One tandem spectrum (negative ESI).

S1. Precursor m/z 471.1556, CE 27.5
{58.0297, 0.12} [C2H4NO-] | {59.0136, 0.07} [C2H3O2-] | {61.9882, 0.06} | {74.0247, 0.31} [C2H4NO2-] | {86.0248, 0.12} [C3H4NO2-] | {87.0564, 0.05} [C3H7N2O-] | {99.0565, 0.24} [C4H7N2O-] | {101.0721, 0.05} [C4H9N2O-] | {109.0406, 0.05} [C5H5N2O-] | {125.0298, 0.18} [C6H7NS-•] | {127.0510, 0.05} [C5H7N2O2-] | {128.0354, 0.65} [C5H6NO3-] | {135.0563, 0.08} [C7H7N2O-] | {143.0462, 0.84} [C5H7N2O3-] | {146.0462, 0.09} [C5H8NO4-] | {152.0538, 0.04} [C8H10NS-] | {153.0671, 0.05} [C7H9N2O2-] | {154.0695, 0.38} [C8H12NS-] | {166.0983, 0.05} [C8H12N3O-] | {179.0462, 0.25} [C8H7N2O3-] | {198.0593, 0.16} [C9H12NO2S-] | {210.0887, 0.31} [C9H12N3O3-] | {254.0780, 0.52} [C10H12N3O5-] | {272.0888, 0.43} [C10H14N3O6-] | {342.1126, 0.10} [C14H20N3O5S-] | {427.1657, 0.04} [C18H27N4O6S- (loss of CO2)] | {453.1447, 0.32} [C19H25N4O7S- (loss of H2O)] | {471.1553, 1.00} [C19H27N4O8S- (precursor)]
Interpretation: Best ion formula, uncertain: C19H27N4O8S-. Class: Carboxylic acids and derivatives.
Candidates for C19H28N4O8S [M-H]-, with the chance of each: 21% CC(N)Cc1cc(O)c(O)c(SCC(NC(=O)CCC(N)C(=O)O)C(=O)NCC(=O)O)c1; 6% CC(N)Cc1cc(O)c(O)cc1SCC(NC(=O)CCC(N)C(=O)O)C(=O)NCC(=O)O; 3% Nc1ccc(OCC(O)CSCC(NC(=O)CCC(N)C(=O)O)C(=O)NCC(=O)O)cc1 (in silico); 70% none of these

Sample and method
Source given for the study: Tamarindus indica
Instrument: Q Exactive
Project: Reference metabolome of Tamarindus indica, several tissues, redundant spectra removed
